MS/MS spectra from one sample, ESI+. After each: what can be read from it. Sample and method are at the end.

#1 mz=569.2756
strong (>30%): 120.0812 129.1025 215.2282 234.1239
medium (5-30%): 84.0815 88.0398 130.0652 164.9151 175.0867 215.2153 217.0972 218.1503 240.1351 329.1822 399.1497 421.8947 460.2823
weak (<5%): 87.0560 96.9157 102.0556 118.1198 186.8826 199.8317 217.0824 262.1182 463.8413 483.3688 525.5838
Low-mass fragments fit 130.0652 C9H8N+, 129.1025 C6H13N2O+, 120.0812 C8H10N+, 88.0398 C3H6NO2+, 84.0815 C5H10N+. Commonly read as 120.0812 (phenylalanine immonium), though other structures fit.

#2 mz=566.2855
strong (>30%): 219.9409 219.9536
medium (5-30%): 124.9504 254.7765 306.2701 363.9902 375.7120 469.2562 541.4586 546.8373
Ranked ion formulas (unconfirmed): C22H50NO11P2+ (49% of fragment height).

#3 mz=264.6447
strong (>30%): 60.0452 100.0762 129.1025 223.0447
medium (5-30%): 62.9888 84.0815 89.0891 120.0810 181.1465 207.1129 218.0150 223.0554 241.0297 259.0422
Not annotated.

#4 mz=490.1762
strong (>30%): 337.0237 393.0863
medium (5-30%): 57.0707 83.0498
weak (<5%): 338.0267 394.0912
Low-mass fragments fit 83.0498 C5H7O+. Ranked ion formulas (unconfirmed): C21H34NO8P2+ (75% of fragment height).

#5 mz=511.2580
strong (>30%): 57.0707 [C4H9+] 69.0343 [C4H5O+] 71.0863 [C5H11+] 73.0291 [C3H5O2+] 81.0705 [C6H9+] 85.0291 [C4H5O2+] 85.1018 [C6H13+] 95.0860 [C7H11+] 109.0288 [C6H5O2+] 109.1015 [C8H13+] 111.0446 [C6H7O2+] 127.0392 [C6H7O3+] 132.9956 [C4H5O3S+] 191.0012 [C6H7O5S+] 285.2430 [C17H33O3+]
medium (5-30%): 55.0186 [C3H3O+] 55.0549 [C4H7+] 57.0343 [C3H5O+] 67.0551 [C5H7+] 69.0706 [C5H9+] 81.0341 [C5H5O+] 97.1017 [C7H13+] 99.0445 [C5H7O2+] 111.1169 [C8H15+] 123.1172 [C9H15+] 211.2058 [C14H27O+] 223.0658 223.0772
Likely the lipid SQMG 14:0 (C23H44O11S, [M+H-H2O]+). (p = 0.74).

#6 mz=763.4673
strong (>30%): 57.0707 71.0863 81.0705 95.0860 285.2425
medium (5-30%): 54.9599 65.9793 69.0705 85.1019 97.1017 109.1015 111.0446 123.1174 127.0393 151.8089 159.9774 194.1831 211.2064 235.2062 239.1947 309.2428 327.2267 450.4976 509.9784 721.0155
Low-mass fragments fit 127.0393 C6H7O3+, 123.1174 C9H15+, 111.0446 C6H7O2+, 109.1015 C8H13+, 97.1017 C7H13+, 95.0860 C7H11+, 85.1019 C6H13+, 81.0705 C6H9+, 71.0863 C5H11+, 69.0705 C5H9+.

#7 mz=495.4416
strong (>30%): 57.0707 [C4H9+] 71.0863 [C5H11+] 81.0705 [C6H9+] 85.1019 [C6H13+] 95.0861 [C7H11+] 109.1016 [C8H13+]
medium (5-30%): 55.0551 [C4H7+] 67.0549 [C5H7+] 69.0706 [C5H9+] 83.0863 [C6H11+] 97.1018 [C7H13+] 111.1174 [C8H15+] 123.1171 [C9H15+] 223.0726 223.0853
weak (<5%): 89.0603 121.9730 204.9967
Tentative composition C31H59O4+.

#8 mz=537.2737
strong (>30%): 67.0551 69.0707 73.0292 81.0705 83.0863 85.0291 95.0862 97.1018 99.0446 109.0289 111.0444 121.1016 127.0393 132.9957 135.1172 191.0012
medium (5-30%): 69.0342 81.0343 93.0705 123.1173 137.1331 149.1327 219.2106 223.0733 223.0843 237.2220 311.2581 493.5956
Low-mass fragments fit 149.1327 C11H17+, 137.1331 C10H17+, 135.1172 C10H15+, 127.0393 C6H7O3+, 123.1173 C9H15+, 121.1016 C9H13+, 111.0444 C6H7O2+, 109.0289 C6H5O2+, 99.0446 C5H7O2+, 97.1018 C7H13+, 95.0862 C7H11+, 93.0705 C7H9+, 85.0291 C4H5O2+, 83.0863 C6H11+, 81.0705 C6H9+, 81.0343 C5H5O+, 73.0292 C3H5O2+, 69.0707 C5H9+, 69.0342 C4H5O+.

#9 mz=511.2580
strong (>30%): 57.0707 [C4H9+] 69.0706 [C5H9+] 71.0863 [C5H11+] 73.0291 [C3H5O2+] 81.0705 [C6H9+] 85.0291 [C4H5O2+] 85.1018 [C6H13+] 95.0861 [C7H11+] 99.0445 [C5H7O2+] 109.0288 [C6H5O2+] 109.1017 [C8H13+] 111.0445 [C6H7O2+] 127.0393 [C6H7O3+] 132.9956 [C4H5O3S+] 191.0011 [C6H7O5S+] 285.2422
medium (5-30%): 55.0187 [C3H3O+] 57.0343 [C3H5O+] 67.0550 [C5H7+] 69.0342 [C4H5O+] 81.0342 [C5H5O+] 83.0862 [C6H11+] 97.0290 [C5H5O2+] 97.1019 [C7H13+] 111.1172 [C8H15+] 123.1170 [C9H15+] 172.9904 [C6H5O4S+] 211.2060 [C14H27O+]
Tentatively the lipid SQMG 14:0 (C23H44O11S, [M+H-H2O]+). (p = 0.50).

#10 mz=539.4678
strong (>30%): 57.0706 [C4H9+] 69.0706 [C5H9+] 71.0862 [C5H11+] 81.0705 [C6H9+] 85.1018 [C6H13+] 95.0861 [C7H11+] 109.0288 [C6H5O2+] 109.1014 [C8H13+] 111.0444 [C6H7O2+] 220.2530 220.2666 285.2417
medium (5-30%): 55.0550 [C4H7+] 57.0342 [C3H5O+] 67.0551 [C5H7+] 73.0291 [C3H5O2+] 83.0861 [C6H11+] 85.0289 [C4H5O2+] 97.1015 [C7H13+] 121.1015 [C9H13+] 123.1173 [C9H15+] 130.9899 132.9956 142.9094 224.2753 281.7434 311.2583 [C19H35O3+] 416.8843
Tentative composition C33H63O5+. (p = 0.59).

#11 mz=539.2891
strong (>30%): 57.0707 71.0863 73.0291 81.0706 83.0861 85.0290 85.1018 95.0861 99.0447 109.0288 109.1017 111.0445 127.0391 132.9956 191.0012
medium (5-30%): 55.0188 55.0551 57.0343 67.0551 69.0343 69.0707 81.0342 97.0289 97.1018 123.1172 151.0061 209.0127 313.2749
Low-mass fragments fit 127.0391 C6H7O3+, 123.1172 C9H15+, 111.0445 C6H7O2+, 109.1017 C8H13+, 109.0288 C6H5O2+, 99.0447 C5H7O2+, 97.1018 C7H13+, 97.0289 C5H5O2+, 95.0861 C7H11+, 85.1018 C6H13+, 85.0290 C4H5O2+, 83.0861 C6H11+, 81.0706 C6H9+, 81.0342 C5H5O+, 73.0291 C3H5O2+, 71.0863 C5H11+, 69.0707 C5H9+, 69.0343 C4H5O+.

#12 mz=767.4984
strong (>30%): 57.0707 [C4H9+] 71.0862 [C5H11+] 85.1018 [C6H13+] 95.0862 [C7H11+] 223.0665 223.0776 285.2424 [C17H33O3+] 313.2748 [C19H37O3+]
medium (5-30%): 81.0706 [C6H9+] 85.9901 243.1830 314.0022 546.8310 565.1195
Tentatively the lipid SQDG 30:0 (C39H74O12S, [M+H]+). Another ion of the same compound would help confirm this. (p = 0.52).

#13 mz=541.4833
strong (>30%): 57.0707 [C4H9+] 71.0862 [C5H11+] 85.1019 [C6H13+] 95.0860 [C7H11+] 223.0935 313.2747 [C19H37O3+]
medium (5-30%): 52.0127 63.9608 83.0060 109.0288 [C6H5O2+] 223.1046 248.0521 342.4213
The ion is C33H65O5+. Likely class: Glycerolipids. (p = 0.96).

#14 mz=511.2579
strong (>30%): 57.0707 [C4H9+] 71.0863 [C5H11+] 73.0292 [C3H5O2+] 85.0292 [C4H5O2+] 85.1018 [C6H13+] 95.0862 [C7H11+] 109.0288 [C6H5O2+] 109.1017 [C8H13+] 111.0445 [C6H7O2+] 127.0393 [C6H7O3+] 132.9955 [C4H5O3S+] 191.0009 [C6H7O5S+] 214.7613
medium (5-30%): 57.0342 [C3H5O+] 67.0551 [C5H7+] 69.0343 [C4H5O+] 69.0707 [C5H9+] 81.0342 [C5H5O+] 81.0705 [C6H9+] 83.0862 [C6H11+] 89.0604 [C4H9O2+] 97.1018 [C7H13+] 99.0446 [C5H7O2+] 123.1171 [C9H15+] 211.2063 [C14H27O+] 214.7483 285.2430 [C17H33O3+] 303.1017
Tentative composition C23H43O10S+. (p = 0.77).

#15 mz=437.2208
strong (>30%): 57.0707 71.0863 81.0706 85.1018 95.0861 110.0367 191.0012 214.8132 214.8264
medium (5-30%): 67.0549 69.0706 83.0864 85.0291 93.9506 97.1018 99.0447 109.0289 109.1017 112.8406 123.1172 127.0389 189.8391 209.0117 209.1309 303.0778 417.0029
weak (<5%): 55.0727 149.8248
Low-mass fragments fit 123.1172 C9H15+, 109.1017 C8H13+, 109.0289 C6H5O2+, 99.0447 C5H7O2+, 97.1018 C7H13+, 95.0861 C7H11+, 85.1018 C6H13+, 85.0291 C4H5O2+, 83.0864 C6H11+, 81.0706 C6H9+, 71.0863 C5H11+, 69.0706 C5H9+, 67.0549 C5H7+, 57.0707 C4H9+.

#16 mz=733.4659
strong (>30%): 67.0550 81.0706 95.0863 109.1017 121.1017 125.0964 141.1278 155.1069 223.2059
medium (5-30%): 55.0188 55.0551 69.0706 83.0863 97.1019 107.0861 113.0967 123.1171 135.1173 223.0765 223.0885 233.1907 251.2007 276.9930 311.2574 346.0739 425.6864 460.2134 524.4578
Low-mass fragments fit 155.1069 C9H15O2+, 141.1278 C9H17O+, 135.1173 C10H15+, 125.0964 C8H13O+, 123.1171 C9H15+, 121.1017 C9H13+, 113.0967 C7H13O+, 109.1017 C8H13+, 107.0861 C8H11+, 97.1019 C7H13+, 95.0863 C7H11+, 83.0863 C6H11+, 81.0706 C6H9+, 69.0706 C5H9+, 67.0550 C5H7+. Ranked ion formulas (unconfirmed): C38H70O11P+ (100% of fragment height); C45H65O8+ (96% of fragment height).

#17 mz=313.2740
strong (>30%): 57.0707 [C4H9+] 71.0863 [C5H11+] 85.1019 [C6H13+] 95.0861 [C7H11+] 313.2739 [C19H37O3+ (precursor)]
medium (5-30%): 57.0343 [C3H5O+] 67.0550 [C5H7+] 69.0706 [C5H9+] 81.0705 [C6H9+] 83.0862 [C6H11+] 97.1017 [C7H13+] 109.1017 [C8H13+] 223.0540 223.0655
weak (<5%): 77.9770 78.0507 80.9486 89.0604 91.0548 103.0759 [C5H11O2+] 123.1174 [C9H15+ (C10H22O3 lost)] 190.0964 197.1094 200.1417 275.0962
Likely the lipid MG 16:0 (C19H38O4, [M+H-H2O]+). (p = 0.83).

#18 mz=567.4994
strong (>30%): 57.0708 [C4H9+] 67.0550 [C5H7+] 69.0707 [C5H9+] 71.0863 [C5H11+] 81.0706 [C6H9+] 83.0863 [C6H11+] 85.1018 [C6H13+] 95.0861 [C7H11+] 223.0985 223.1099 313.2733
medium (5-30%): 95.9119 97.1021 [C7H13+] 109.1014 [C8H13+] 197.8526 311.2594 [C19H35O3+]
The ion is C35H67O5+. Likely class: Glycerolipids. (p = 1.00).

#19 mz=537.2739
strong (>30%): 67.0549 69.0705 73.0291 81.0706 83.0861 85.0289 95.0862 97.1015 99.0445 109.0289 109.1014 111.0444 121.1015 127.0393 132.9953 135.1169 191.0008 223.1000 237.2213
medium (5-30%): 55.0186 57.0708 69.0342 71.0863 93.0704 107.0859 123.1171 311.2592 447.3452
Low-mass fragments fit 135.1169 C10H15+, 127.0393 C6H7O3+, 123.1171 C9H15+, 121.1015 C9H13+, 111.0444 C6H7O2+, 109.1014 C8H13+, 109.0289 C6H5O2+, 107.0859 C8H11+, 99.0445 C5H7O2+, 97.1015 C7H13+, 95.0862 C7H11+, 93.0704 C7H9+, 85.0289 C4H5O2+, 83.0861 C6H11+, 81.0706 C6H9+, 73.0291 C3H5O2+, 71.0863 C5H11+, 69.0705 C5H9+, 69.0342 C4H5O+, 67.0549 C5H7+, 55.0186 C3H3O+. Ranked ion formulas (unconfirmed): C26H41N4O6S+ (100% of fragment height).
